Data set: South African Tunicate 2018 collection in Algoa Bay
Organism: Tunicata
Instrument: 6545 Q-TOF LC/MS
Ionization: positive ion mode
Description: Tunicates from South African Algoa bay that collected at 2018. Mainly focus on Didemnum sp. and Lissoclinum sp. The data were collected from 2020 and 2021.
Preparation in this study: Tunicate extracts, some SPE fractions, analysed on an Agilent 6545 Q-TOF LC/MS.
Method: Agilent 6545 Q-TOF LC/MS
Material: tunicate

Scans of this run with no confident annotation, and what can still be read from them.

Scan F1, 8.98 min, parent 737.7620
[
57.0701 | 100 (C4H9+)
158.1900 | 78 (C10H24N+)
71.0850 | 73 (C5H11+)
369.3839 | 65 (C23H49N2O+)
85.1017 | 55 (C6H13+)
186.2219 | 43 (C12H28N+)
95.0839 | 35
214.2557 | 33
130.1589 | 29 (C8H20N+)
83.0845 | 29 (C6H11+)
]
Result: Best ion formula, uncertain: C46H97N4O2+. This ion alone may not settle the call.

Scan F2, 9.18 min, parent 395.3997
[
184.2059 | 100 (C12H26N+)
395.3997 | 91 (precursor)
69.0694 | 25 (C5H9+)
57.0695 | 21 (C4H9+)
186.2207 | 15 (C12H28N+)
71.0852 | 10 (C5H11+)
83.0850 | 9 (C6H11+)
187.2226 | 8
111.1181 | 6
185.2089 | 6
]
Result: Best ion formula, uncertain: C25H51N2O+.

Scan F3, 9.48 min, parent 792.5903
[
184.0731 | 100 (C5H15NO4P+)
792.5899 | 54 (precursor)
185.0758 | 6
186.0752 | 2
86.0966 | 2
]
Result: Likely the lipid PC O-38:6 (C46H82NO7P, [M+H]+).

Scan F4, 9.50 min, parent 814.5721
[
86.0962 | 100 (C5H12N+)
146.9815 | 94 (C2H5NaO4P+)
755.4987 | 83 (C43H73NaO7P+ (loss of C3H9N))
631.5054 | 75
756.5009 | 61
71.0857 | 51 (C5H11+)
57.0703 | 47 (C4H9+)
184.0727 | 46
85.1004 | 44 (C6H13+)
632.5100 | 38
]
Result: C46H82NNaO7P+; most likely C46H82NO7P as [M+Na]+. No structure assigned. Likely class: Glycerophospholipids.

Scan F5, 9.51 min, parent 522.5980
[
522.5996 | 100 (precursor)
57.0701 | 1 (C4H9+)
71.0856 | 1 (C5H11+)
]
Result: Best ion formula, uncertain: C36H76N+. This scan alone may not settle the call.

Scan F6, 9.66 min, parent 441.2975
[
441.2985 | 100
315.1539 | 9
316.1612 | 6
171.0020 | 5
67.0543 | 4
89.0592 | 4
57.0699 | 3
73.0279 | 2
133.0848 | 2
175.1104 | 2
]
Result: Best ion formula, uncertain: C26H42NaO4+.

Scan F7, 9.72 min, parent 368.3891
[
57.0696 | 100 (C4H9+)
88.0753 | 50 (C4H10NO+)
102.0905 | 46 (C5H12NO+)
200.2012 | 37 (C12H26NO+ (loss of C12H24))
74.0588 | 33
71.0849 | 20 (C5H11+)
72.0889 | 11
81.0686 | 10
144.1376 | 10 (C8H18NO+)
201.2048 | 10
]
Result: [M+H]+ of C24H49NO; a weak lead is tetracosanamide, CCCCCCCCCCCCCCCCCCCCCCCC(N)=O or something close to it. Likely class: Fatty Acyls.
Chance of each structure for C24H49NO [M+H]+: tetracosanamide, CCCCCCCCCCCCCCCCCCCCCCCC(N)=O, p=38%; other, p=62%

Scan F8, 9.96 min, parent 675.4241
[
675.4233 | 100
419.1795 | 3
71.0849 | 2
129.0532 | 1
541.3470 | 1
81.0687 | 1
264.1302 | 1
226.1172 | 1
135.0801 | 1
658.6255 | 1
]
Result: Best ion formula, uncertain: C40H60NaO7+. This ion alone may not settle the call.
